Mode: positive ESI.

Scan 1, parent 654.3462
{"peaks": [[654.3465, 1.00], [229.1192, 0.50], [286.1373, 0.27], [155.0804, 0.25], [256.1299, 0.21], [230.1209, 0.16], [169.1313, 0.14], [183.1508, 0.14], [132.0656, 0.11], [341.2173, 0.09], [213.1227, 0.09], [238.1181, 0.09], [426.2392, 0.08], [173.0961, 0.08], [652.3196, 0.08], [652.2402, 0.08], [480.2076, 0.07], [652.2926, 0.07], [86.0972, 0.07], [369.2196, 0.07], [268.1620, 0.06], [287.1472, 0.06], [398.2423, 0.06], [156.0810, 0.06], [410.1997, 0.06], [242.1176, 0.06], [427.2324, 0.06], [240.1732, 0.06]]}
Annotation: Low-mass fragments fit 132.0656 C5H10NO3+, 86.0972 C5H12N+. No formula scored well. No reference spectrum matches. Retention time: 144 s.

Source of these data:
Organism: Homo sapiens
Mass spectrometer: maXis impact HD
Material: stool (fecal swab)
Extract: 90% ethanol-water
Method: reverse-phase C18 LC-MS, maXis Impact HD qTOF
Dataset: American Gut Phase 1 - Metabolomics
